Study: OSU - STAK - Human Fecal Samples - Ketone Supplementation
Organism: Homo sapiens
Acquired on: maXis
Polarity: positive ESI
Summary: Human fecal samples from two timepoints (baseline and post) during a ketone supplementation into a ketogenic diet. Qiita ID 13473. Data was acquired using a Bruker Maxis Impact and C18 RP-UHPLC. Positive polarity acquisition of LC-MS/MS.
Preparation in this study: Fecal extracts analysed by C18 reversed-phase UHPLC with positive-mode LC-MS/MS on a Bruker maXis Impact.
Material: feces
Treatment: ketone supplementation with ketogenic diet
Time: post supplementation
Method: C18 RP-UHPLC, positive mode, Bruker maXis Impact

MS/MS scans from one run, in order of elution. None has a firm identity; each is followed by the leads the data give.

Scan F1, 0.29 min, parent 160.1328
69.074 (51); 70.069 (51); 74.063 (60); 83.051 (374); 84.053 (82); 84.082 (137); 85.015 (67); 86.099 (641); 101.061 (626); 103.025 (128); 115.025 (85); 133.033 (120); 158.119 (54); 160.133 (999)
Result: The ion is C8H18NO2+. A better scan would help confirm this.

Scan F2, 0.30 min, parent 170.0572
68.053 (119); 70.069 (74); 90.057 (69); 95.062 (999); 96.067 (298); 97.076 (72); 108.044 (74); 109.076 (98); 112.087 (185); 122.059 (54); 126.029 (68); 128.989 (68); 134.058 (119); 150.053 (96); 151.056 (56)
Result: Ion formula probably C6H13KNO2+. Another ion of the same compound would help confirm this. Some main peaks are unassigned, so the spectrum may be mixed.

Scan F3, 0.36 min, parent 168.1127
68.052 (60); 83.063 (68); 84.959 (28); 95.061 (999) <C5H7N2+>; 96.062 (68); 112.088 (126) <C5H10N3+>; 123.081 (28); 124.051 (181) <C5H6N3O+>; 126.054 (26); 149.046 (184); 166.074 (71)
Result: C8H14N3O+; most likely C8H13N3O as [M+H]+. No structure assigned. A better scan would help confirm this. Confidence 0.86.

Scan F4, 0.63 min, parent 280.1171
81.033 (56) <C5H5O+>; 91.057 (287); 110.073 (120); 116.072 (301); 117.072 (57); 119.049 (152) <C8H7O+>; 120.081 (223) <C8H10N+>; 121.084 (87); 123.081 (74) <C8H11O+>; 129.073 (56); 131.055 (60); 132.078 (68); 136.076 (999) <C8H10NO+>; 137.077 (105); 144.083 (107); 162.088 (63); 166.073 (60); 195.109 (63); 214.142 (62); 216.101 (56) <C13H14NO2+>; 220.103 (55); 234.115 (88)
Result: C14H18NO5+; most likely C14H17NO5 as [M+H]+. No structure assigned. A better scan would help confirm this. Confidence 0.76.

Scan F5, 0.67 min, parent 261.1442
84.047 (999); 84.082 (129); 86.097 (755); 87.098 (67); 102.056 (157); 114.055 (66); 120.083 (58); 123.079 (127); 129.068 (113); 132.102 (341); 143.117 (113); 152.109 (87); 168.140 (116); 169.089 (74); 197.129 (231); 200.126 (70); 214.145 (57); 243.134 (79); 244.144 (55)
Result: The ion is C11H21N2O5+. A better scan would help confirm this.

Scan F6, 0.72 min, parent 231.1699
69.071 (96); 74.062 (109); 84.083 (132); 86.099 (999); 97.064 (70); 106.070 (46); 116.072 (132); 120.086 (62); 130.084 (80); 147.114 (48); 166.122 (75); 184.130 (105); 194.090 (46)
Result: The ion is C11H23N2O3+. A better scan would help confirm this. Some main peaks are unassigned, so the spectrum may be mixed.

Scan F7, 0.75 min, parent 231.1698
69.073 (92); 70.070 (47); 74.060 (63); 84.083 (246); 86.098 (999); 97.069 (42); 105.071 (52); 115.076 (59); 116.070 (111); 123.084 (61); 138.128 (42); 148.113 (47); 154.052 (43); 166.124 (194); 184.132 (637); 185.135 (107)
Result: The ion is C11H23N2O3+. A better scan would help confirm this. Some main peaks are unassigned, so the spectrum may be mixed.

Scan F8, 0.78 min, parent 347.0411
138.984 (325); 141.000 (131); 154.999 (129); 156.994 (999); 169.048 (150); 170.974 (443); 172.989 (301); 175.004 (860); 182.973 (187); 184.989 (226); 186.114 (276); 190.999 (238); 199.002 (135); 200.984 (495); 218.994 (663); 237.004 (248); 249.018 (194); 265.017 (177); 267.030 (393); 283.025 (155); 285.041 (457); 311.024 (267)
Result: Reads as iron adduct ion (FeC12H19O8+). Confidence 0.81.

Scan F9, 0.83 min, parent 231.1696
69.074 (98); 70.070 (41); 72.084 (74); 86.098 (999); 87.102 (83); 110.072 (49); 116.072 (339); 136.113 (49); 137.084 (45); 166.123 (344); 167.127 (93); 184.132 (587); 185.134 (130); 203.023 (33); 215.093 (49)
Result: The ion is C11H23N2O3+. A better scan would help confirm this.

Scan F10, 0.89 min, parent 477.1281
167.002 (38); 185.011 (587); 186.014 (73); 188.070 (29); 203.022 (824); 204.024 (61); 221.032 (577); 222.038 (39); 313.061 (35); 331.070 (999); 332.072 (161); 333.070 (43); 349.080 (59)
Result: Likely metal adduct ion. Confidence 0.73.

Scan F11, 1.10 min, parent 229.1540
70.068 (310); 72.084 (72); 86.098 (536); 87.104 (36); 95.088 (50); 116.072 (945) <C5H10NO2+>; 118.943 (38); 121.098 (44) <C4H13N2O2+>; 122.099 (41); 128.937 (47); 131.082 (42) <C5H11N2O2+>; 148.112 (76) <C10H14N+>; 166.122 (515) <C10H16NO+>; 184.134 (999) <C10H18NO2+>; 185.131 (62)
Result: C11H21N2O3+; most likely C11H20N2O3 as [M+H]+. No structure assigned. A better scan would help confirm this. Confidence 0.90.
Possible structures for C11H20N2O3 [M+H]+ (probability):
  H-Ile-Pro-OH, CCC(C)C(N)C(=O)N1CCCC1C(=O)O, p=0.26
  Leucylproline, CC(C)CC(N)C(=O)N1CCCC1C(=O)O, p=0.14
  not listed, p=0.60

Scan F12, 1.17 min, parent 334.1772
82.069 (24); 86.097 (56) <C5H12N+>; 87.105 (27); 102.056 (34); 105.034 (280) <C7H5O+>; 106.037 (42); 129.104 (35); 130.066 (48) <C9H8N+>; 130.086 (51) <C6H12NO2+>; 132.044 (42) <C8H6NO+>; 149.060 (999) <C9H9O2+>; 150.063 (135); 151.068 (28); 158.060 (82) <C10H8NO+>; 175.086 (170) <C10H11N2O+>; 188.070 (52) <C11H10NO2+>; 197.128 (33); 203.078 (31); 203.119 (28); 204.063 (26); 229.092 (26); 275.126 (30)
Result: Ion formula probably C17H24N3O4+. This spectrum alone may not be enough to confirm it. Confidence 0.54.
Possible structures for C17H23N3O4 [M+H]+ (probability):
  Ala-Pro-Phe, CC(N)C(=O)N1CCCC1C(=O)NC(Cc1ccccc1)C(=O)O, p=0.28
  not listed, p=0.72

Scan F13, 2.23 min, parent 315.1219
72.083 (40); 84.082 (38); 105.034 (408) <C7H5O+>; 106.038 (58); 107.052 (92); 120.080 (65); 129.101 (38); 149.059 (999) <C9H9O2+>; 150.063 (98); 150.077 (163); 159.112 (48); 173.130 (100); 185.107 (42); 192.124 (42); 277.126 (64)
Result: [M+H]+ of C18H18O5; best candidate, uncertain: Diethylene glycol dibenzoate, O=C(OCCOCCOC(=O)c1ccccc1)c1ccccc1. A better scan would help confirm this. Confidence 0.57.
Possible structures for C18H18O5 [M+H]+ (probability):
  Diethylene glycol dibenzoate, O=C(OCCOCCOC(=O)c1ccccc1)c1ccccc1, p=0.57
  not listed, p=0.43

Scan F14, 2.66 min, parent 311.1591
84.082 (79); 86.097 (38) <C5H12N+>; 101.059 (50) <C5H9O2+>; 111.055 (88) <C5H7N2O+>; 112.041 (63); 116.070 (39) <C5H10NO2+>; 120.080 (68) <C8H10N+>; 129.026 (68); 129.099 (73); 132.080 (38) <C9H10N+>; 136.077 (59); 149.065 (63); 181.052 (67) <C12H7NO+•>; 193.097 (223) <C10H13N2O2+>; 209.129 (61) <C11H17N2O2+>; 211.107 (349) <C10H15N2O3+>; 212.094 (54) <C13H12N2O+•>; 225.073 (78); 275.092 (72); 293.148 (78) <C15H21N2O4+>; 309.177 (110); 311.159 (999) <C15H23N2O5+ (precursor)>
Result: Ion formula probably C15H23N2O5+. Confidence 0.54.

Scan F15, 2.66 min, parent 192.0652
91.055 (48) <C7H7+ benzyl/tropylium>; 104.050 (39); 107.052 (52); 110.070 (85); 118.065 (74) <C8H8N+>; 123.043 (90) <C7H7O2+>; 128.050 (752) <C9H6N+>; 129.053 (46); 132.045 (260) <C8H6NO+>; 133.050 (36); 135.041 (31); 138.066 (420); 146.061 (999) <C9H8NO+>; 147.063 (104)
Result: Likely (2-oxo-2,3-dihydro-1H-indol-3-yl)acetic acid, O=C(O)CC1C(O)=Nc2ccccc21 (C10H9NO3, [M+H]+). Class: Indoles and derivatives. Confidence 0.74.
Possible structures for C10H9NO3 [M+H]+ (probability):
  (2-oxo-2,3-dihydro-1H-indol-3-yl)acetic acid, O=C(O)CC1C(O)=Nc2ccccc21, p=0.74
  3-hydroxy-3,4-dihydro-1H-1-benzazepine-2,5-dione, O=C1CC(O)C(=O)Nc2ccccc21, p=0.05
  not listed, p=0.21

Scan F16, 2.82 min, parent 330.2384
72.083 (53); 84.083 (48); 86.098 (252); 105.035 (240); 110.072 (46) <C5H8N3+>; 112.086 (26); 116.073 (42); 120.079 (56); 128.072 (25); 129.103 (76); 136.074 (71); 144.081 (28); 148.057 (25); 149.059 (999) <C9H9O2+>; 157.017 (36); 158.087 (27); 185.165 (150) <C10H21N2O+>; 209.033 (26); 213.154 (26); 215.134 (42); 217.152 (43); 328.173 (41)
Result: C16H32N3O4+; most likely C16H31N3O4 as [M+H]+. No structure assigned. A better scan would help confirm this. Confidence 0.93.
Possible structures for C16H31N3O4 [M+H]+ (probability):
  Leu-Val-Val, CC(C)CC(N)C(=O)NC(C(=O)NC(C(=O)O)C(C)C)C(C)C, p=0.07
  Ile-Val-Val, CCC(C)C(N)C(=O)NC(C(=O)NC(C(=O)O)C(C)C)C(C)C, p=0.04
  Val-Leu-Val, CC(C)CC(NC(=O)C(N)C(C)C)C(=O)NC(C(=O)O)C(C)C, p=0.04
  not listed, p=0.85

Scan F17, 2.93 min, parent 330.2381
72.083 (123); 84.081 (51) <C5H10N+>; 86.098 (130); 95.087 (39); 105.034 (240) <C7H5O+>; 110.073 (43); 120.082 (74); 123.082 (34); 125.065 (36); 129.101 (77); 136.074 (96); 138.092 (41) <C8H12NO+>; 149.059 (999) <C9H9O2+>; 150.064 (87); 158.063 (35); 169.019 (48); 171.151 (126); 173.126 (120); 193.049 (30); 209.115 (34); 215.136 (49); 285.130 (33)
Result: C16H32N3O4+; most likely C16H31N3O4 as [M+H]+. No structure assigned. A better scan would help confirm this. Confidence 0.93.
Possible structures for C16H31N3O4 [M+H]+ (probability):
  Leu-Val-Val, CC(C)CC(N)C(=O)NC(C(=O)NC(C(=O)O)C(C)C)C(C)C, p=0.07
  Ile-Val-Val, CCC(C)C(N)C(=O)NC(C(=O)NC(C(=O)O)C(C)C)C(C)C, p=0.04
  Val-Leu-Val, CC(C)CC(NC(=O)C(N)C(C)C)C(=O)NC(C(=O)O)C(C)C, p=0.04
  not listed, p=0.85

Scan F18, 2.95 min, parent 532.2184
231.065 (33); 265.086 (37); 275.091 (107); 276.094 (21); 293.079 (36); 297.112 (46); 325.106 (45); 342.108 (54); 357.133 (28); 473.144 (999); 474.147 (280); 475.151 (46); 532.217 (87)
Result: Ranked ion formulas (unconfirmed): C27H34NO10+, score 0.14.

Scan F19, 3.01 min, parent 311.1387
107.050 (671) <C7H7O+>; 108.053 (100); 118.066 (54); 129.103 (60) <C6H13N2O+>; 130.065 (999) <C9H8N+>; 131.071 (141); 132.081 (62) <C9H10N+>; 144.082 (136) <C10H10N+>; 146.060 (386) <C9H8NO+>; 154.064 (102); 158.060 (136) <C10H8NO+>; 159.091 (78); 188.070 (622) <C11H10NO2+>; 189.072 (76); 200.069 (73); 206.096 (183) <C15H12N+>; 220.075 (75) <C15H10NO+>; 222.090 (52); 234.091 (701) <C16H12NO+>; 235.095 (175); 248.105 (101); 294.112 (131) <C18H16NO3+>
Result: Tentatively O=C(O)C(Cc1c[nH]c2ccccc12)NCc1ccc(O)cc1 or a related isomer (C18H18N2O3, [M+H]+). Confidence 0.51.
Possible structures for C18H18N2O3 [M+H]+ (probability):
  O=C(O)C(Cc1c[nH]c2ccccc12)NCc1ccc(O)cc1, p=0.28
  O=C(O)C(Cc1c[nH]c2ccccc12)NCc1ccccc1O, p=0.04
  not listed, p=0.68

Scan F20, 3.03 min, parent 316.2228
70.068 (42); 84.085 (63); 86.097 (248) <C5H12N+>; 95.049 (41) <C6H7O+>; 105.034 (347) <C7H5O+>; 110.072 (94) <C5H8N3+>; 120.080 (57); 121.069 (33); 126.092 (43) <C7H12NO+>; 129.103 (44) <C6H13N2O+>; 132.079 (46); 146.059 (124) <C9H8NO+>; 149.060 (999) <C9H9O2+>; 150.063 (142); 157.134 (117) <C8H17N2O+>; 158.142 (33); 159.092 (65) <C10H11N2+>; 183.043 (35); 188.071 (424); 200.089 (33); 209.108 (36)
Result: Ion formula probably C15H30N3O4+. Confidence 0.61.

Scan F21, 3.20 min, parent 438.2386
72.084 (29); 107.050 (233); 129.139 (30); 155.118 (93) <C8H15N2O+>; 187.037 (83); 243.090 (88); 244.093 (38); 265.086 (140) <C17H13O3+>; 292.096 (29); 293.080 (145) <C18H13O4+>; 294.085 (38); 322.144 (170) <C20H20NO3+>; 323.148 (50); 349.152 (35); 350.138 (999) <C21H20NO4+>; 351.142 (208); 352.148 (32); 364.153 (53) <C22H22NO4+>; 420.230 (43) <C25H30N3O3+>; 421.214 (95) <C25H29N2O4+>; 422.211 (46); 438.239 (626) <C25H32N3O4+ (precursor)>
Result: [M+H]+ of C25H31N3O4; best candidate, uncertain: Lunarine, O=C1CCC23C=CC(=O)NCCCCNCCCNC(=O)C=Cc4ccc(c2c4)OC3C1. Confidence 0.52.
Possible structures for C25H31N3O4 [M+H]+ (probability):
  Lunarine, O=C1CCC23C=CC(=O)NCCCCNCCCNC(=O)C=Cc4ccc(c2c4)OC3C1, p=0.52
  O=C1CCC23C=CC(=O)NCCCNCCCCNC(=O)C=Cc4ccc(c2c4)OC3C1, p=0.07
  not listed, p=0.41

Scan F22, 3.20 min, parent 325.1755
83.088 (34); 124.077 (51); 126.092 (56) <C7H12NO+>; 136.076 (435) <C8H10NO+>; 137.079 (42); 164.070 (999) <C9H10NO2+>; 165.073 (89); 182.081 (160) <C9H12NO3+>
Result: Ion formula probably C16H25N2O5+. This spectrum alone may not be enough to confirm it. Confidence 0.72.
